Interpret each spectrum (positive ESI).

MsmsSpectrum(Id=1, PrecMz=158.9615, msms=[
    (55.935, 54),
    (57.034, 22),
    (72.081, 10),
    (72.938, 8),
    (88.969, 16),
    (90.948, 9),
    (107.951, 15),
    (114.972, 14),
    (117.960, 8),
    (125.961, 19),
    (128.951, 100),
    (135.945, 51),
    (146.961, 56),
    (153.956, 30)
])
Likely inorganic or metal-containing ion. Confidence 0.80. RT = 583 s

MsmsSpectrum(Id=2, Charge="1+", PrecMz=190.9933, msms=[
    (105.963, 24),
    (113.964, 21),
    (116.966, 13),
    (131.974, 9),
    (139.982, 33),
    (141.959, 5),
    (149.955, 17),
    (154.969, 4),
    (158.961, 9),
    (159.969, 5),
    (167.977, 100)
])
Likely inorganic or metal-containing ion. Confidence 0.80. RT = 574 s

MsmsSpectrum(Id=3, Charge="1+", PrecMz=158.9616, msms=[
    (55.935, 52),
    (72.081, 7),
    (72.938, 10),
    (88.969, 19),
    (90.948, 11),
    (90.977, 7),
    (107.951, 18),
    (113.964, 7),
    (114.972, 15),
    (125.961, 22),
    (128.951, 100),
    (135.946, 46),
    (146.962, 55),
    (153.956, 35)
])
Likely inorganic or metal-containing ion. Confidence 0.80. RT = 577 s

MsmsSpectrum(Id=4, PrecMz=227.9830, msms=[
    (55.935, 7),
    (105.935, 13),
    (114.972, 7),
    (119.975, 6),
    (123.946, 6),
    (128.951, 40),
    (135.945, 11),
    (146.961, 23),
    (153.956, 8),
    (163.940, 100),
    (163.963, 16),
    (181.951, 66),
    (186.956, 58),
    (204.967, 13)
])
Likely inorganic or metal-containing ion. Confidence 0.80. RT = 573 s

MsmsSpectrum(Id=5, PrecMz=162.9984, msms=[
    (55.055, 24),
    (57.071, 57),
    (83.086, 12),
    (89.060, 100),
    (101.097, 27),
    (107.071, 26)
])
Likely inorganic or metal-containing ion. A better scan would help confirm this. Confidence 0.78. RT = 579 s

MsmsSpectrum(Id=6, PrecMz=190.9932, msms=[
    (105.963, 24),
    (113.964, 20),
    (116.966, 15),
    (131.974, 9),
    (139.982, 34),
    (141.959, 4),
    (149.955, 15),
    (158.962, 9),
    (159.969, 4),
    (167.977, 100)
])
Likely inorganic or metal-containing ion. Confidence 0.80. RT = 579 s

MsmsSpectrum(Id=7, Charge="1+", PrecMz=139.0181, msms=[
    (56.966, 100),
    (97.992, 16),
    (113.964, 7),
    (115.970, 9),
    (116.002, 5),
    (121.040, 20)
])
Reads as calcium adduct ion (CaC4H7N2O+). Confidence 0.92. RT = 575 s

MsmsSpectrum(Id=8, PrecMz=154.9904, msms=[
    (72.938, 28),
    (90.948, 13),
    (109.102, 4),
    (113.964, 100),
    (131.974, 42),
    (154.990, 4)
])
Likely inorganic or metal-containing ion. Confidence 0.80. RT = 578 s

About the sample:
Species: Piper sarmentosum
MS platform: Q Exactive
This injection: material: leaf
Title: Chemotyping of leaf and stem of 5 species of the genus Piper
